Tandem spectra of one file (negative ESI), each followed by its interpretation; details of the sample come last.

{"id": "F1", "prec_mz": 313.1291, "masses": [59.0138, 70.0056, 82.1100, 87.0088, 91.0223], "heights": [999, 195, 233, 298, 418], "label": ["C2H3O2-", "", "", "C3H3O3-", ""]}
Annotation: Tentative composition C15H21O7-. A better scan would help confirm this. The spectrum may be mixed. Observed at 5.3 min. CE 30.

{"id": "F2", "prec_mz": 305.1606, "masses": [57.0346, 59.0138, 141.0173, 279.1974], "heights": [253, 999, 867, 206], "label": ["C3H5O-", "C2H3O2-", "", ""]}
Annotation: Tentative composition C14H25O7-. A better scan would help confirm this. The spectrum may be mixed. Observed at 5.3 min. CE 30.

{"id": "F3", "prec_mz": 287.1863, "masses": [59.0139, 87.0088, 185.9624, 203.9740, 210.7889, 227.9738, 248.0855, 287.1826], "heights": [999, 57, 67, 99, 47, 114, 49, 39], "label": ["C2H3O2-", "C3H3O3-", "", "", "", "", "", ""]}
Annotation: Tentative composition C15H27O5-. Another ion of the same compound would help confirm this. The spectrum may be mixed. Observed at 5.3 min. CE 30.

{"id": "F4", "prec_mz": 315.1448, "masses": [59.0139, 87.0086, 118.9721, 139.8421, 141.9503, 150.9313, 315.1428], "heights": [999, 257, 162, 165, 154, 165, 308], "label": ["C2H3O2-", "C3H3O3-", "", "", "", "", "C15H23O7- precursor"]}
Annotation: Composition C15H23O7-; not identified further. A better scan would help confirm this. Observed at 5.3 min. CE 30.

{"id": "F5", "prec_mz": 373.1499, "masses": [59.0139, 87.0089, 143.0721, 197.2073], "heights": [999, 168, 209, 174], "label": ["C2H3O2-", "C3H3O3-", "C7H11O3-", ""]}
Annotation: Tentative composition C17H25O9-. The spectrum may be mixed. Observed at 5.3 min. CE 30.

{"id": "F6", "prec_mz": 872.5645, "z": "1-", "masses": [162.9785, 209.1187, 224.0732, 279.2326, 281.2484, 291.1970, 293.2118, 309.2092, 798.5277], "heights": [146, 294, 169, 808, 944, 381, 999, 278, 642], "label": ["", "C12H17O3-", "", "C18H31O2-", "C18H33O2-", "C18H27O3-", "C18H29O3-", "C21H27NO-•", "C43H77NO10P- loss of C3H6O2"]}
Annotation: Tentative composition C46H83NO12P-. Observed at 5.3 min. CE 30.

{"id": "F7", "prec_mz": 383.3527, "z": "1-", "masses": [60.0904, 87.0088, 383.3539], "heights": [59, 88, 999], "label": ["", "C3H3O3-", "C24H47O3- precursor"]}
Annotation: Tentative composition C24H47O3-. A better scan would help confirm this. Observed at 5.3 min. CE 30.

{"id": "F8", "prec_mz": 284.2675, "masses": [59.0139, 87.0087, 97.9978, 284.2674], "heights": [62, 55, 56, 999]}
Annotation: Composition C18H35O2-; not identified further. What was isolated is the M+1 isotope of that ion. Observed at 5.3 min. CE 30.

{"id": "F9", "prec_mz": 417.2127, "masses": [59.0138, 89.8657, 400.7841, 408.8467], "heights": [999, 46, 49, 48], "label": ["C2H3O2-", "", "", ""]}
Annotation: Composition C20H33O9-; not identified further. A better scan would help confirm this. The spectrum may be mixed. Observed at 5.3 min. CE 30.

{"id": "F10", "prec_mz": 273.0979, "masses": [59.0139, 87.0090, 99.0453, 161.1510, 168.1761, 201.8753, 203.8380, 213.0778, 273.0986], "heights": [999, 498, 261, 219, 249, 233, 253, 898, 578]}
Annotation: Composition C12H17O7-; not identified further. The spectrum may be mixed. Observed at 5.3 min. CE 30.

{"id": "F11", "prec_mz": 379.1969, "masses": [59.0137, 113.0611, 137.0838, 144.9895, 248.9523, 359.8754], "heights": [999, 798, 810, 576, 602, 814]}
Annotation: Tentative composition C17H31O9-. A better scan would help confirm this. Much of the strong signal is not assigned to this ion. Observed at 5.3 min. CE 30.

{"id": "F12", "prec_mz": 475.2544, "masses": [56.0380, 59.0140, 61.9880, 97.0660, 99.0452, 128.1277, 138.8706, 164.1005], "heights": [297, 999, 367, 323, 366, 337, 320, 287], "label": ["", "C2H3O2-", "", "C6H9O-", "C5H7O2-", "", "", ""]}
Annotation: Composition C23H39O10-; not identified further. A better scan would help confirm this. The spectrum may be mixed. Observed at 5.3 min. CE 30.

{"id": "F13", "prec_mz": 257.1029, "masses": [57.0345, 59.0141, 87.0086, 213.1146, 257.1028], "heights": [618, 402, 356, 377, 999], "label": ["C3H5O-", "C2H3O2-", "C3H3O3-", "", "C12H17O6- precursor"]}
Annotation: Likely formula C12H18O6 ([M-H]-, ion C12H17O6-). The spectrum may be mixed. Observed at 5.3 min. CE 30.
Structure candidates for C12H18O6 [M-H]-, most likely first: 9-hydroxy-2,9-dimethyl-3,10-dioxooxecane-2-carboxylic acid, CC1(O)CCCCCC(=O)C(C)(C(=O)O)OC1=O 0.15; 2,6-diacetyl-3-methylheptanedioic acid, CC(=O)C(CCC(C)C(C(C)=O)C(=O)O)C(=O)O 0.03; not listed 0.82

{"id": "F14", "prec_mz": 253.1444, "masses": [174.1420, 209.1548, 253.1461], "heights": [169, 999, 179], "label": ["C13H18-•", "C13H21O2- loss of CO2", "C14H21O4- precursor"]}
Annotation: Likely formula C14H22O4 ([M-H]-, ion C14H21O4-). A better scan would help confirm this. The spectrum may be mixed. Observed at 5.3 min. CE 30.
Structure candidates for C14H22O4 [M-H]-, most likely first: C=C1C(=O)OC(CCCCCCCC)C1C(=O)O 0.25; not listed 0.75

{"id": "F15", "prec_mz": 445.2440, "masses": [59.0139, 76.9380, 85.1076, 87.0089, 130.1191, 407.7588], "heights": [999, 191, 180, 235, 186, 184], "label": ["C2H3O2-", "", "", "C3H3O3-", "", ""]}
Annotation: Tentative composition C22H37O9-. A better scan would help confirm this. The spectrum may be mixed. Observed at 5.3 min. CE 30.

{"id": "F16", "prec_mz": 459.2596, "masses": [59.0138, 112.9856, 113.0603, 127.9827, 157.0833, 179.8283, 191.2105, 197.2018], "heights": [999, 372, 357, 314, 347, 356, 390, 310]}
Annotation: Tentative composition C23H39O9-. A better scan would help confirm this. Much of the strong signal is not assigned to this ion. The spectrum may be mixed. Observed at 5.3 min. CE 30.

{"id": "F17", "prec_mz": 878.5531, "z": "1-", "masses": [279.2328, 295.2304, 300.8791, 301.2189, 303.2336, 395.2278, 503.7857], "heights": [999, 552, 383, 686, 453, 362, 366], "label": ["C18H31O2-", "C21H29N-•", "", "", "C20H31O2-", "", ""]}
Annotation: Likely formula C46H78NO9P ([M+CH3COO]-, ion C48H81NO11P-). A better scan would help confirm this. Observed at 5.3 min. CE 30.

{"id": "F18", "prec_mz": 327.1448, "masses": [59.0138, 75.0577, 165.0660], "heights": [999, 303, 361], "label": ["C2H3O2-", "", ""]}
Annotation: Tentative composition C16H23O7-. The spectrum may be mixed. Observed at 5.3 min. CE 30.

{"id": "F19", "prec_mz": 419.1921, "masses": [59.0138, 60.0171, 74.0384, 97.0655, 113.0611], "heights": [999, 65, 58, 77, 76], "label": ["C2H3O2-", "", "", "C6H9O-", "C6H9O2-"]}
Annotation: Composition C19H31O10-; not identified further. A better scan would help confirm this. The spectrum may be mixed. Observed at 5.3 min. CE 30.

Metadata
Mass spectrometer: Thermo Orbitrap ID-X Tribrid
Preparation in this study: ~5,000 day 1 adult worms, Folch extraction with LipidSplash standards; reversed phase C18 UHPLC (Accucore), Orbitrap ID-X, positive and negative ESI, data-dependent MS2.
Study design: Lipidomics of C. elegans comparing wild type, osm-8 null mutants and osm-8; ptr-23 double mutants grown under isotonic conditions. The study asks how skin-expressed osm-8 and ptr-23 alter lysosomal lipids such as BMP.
Sample: run type: pooled QC; method: negative mode lipidomics, C18; chromatography: Reversed phase; Thermo Accucore Vanquish C18+ UHPLC (100 x 2.1mm, 1.5um); material: Worms
Study: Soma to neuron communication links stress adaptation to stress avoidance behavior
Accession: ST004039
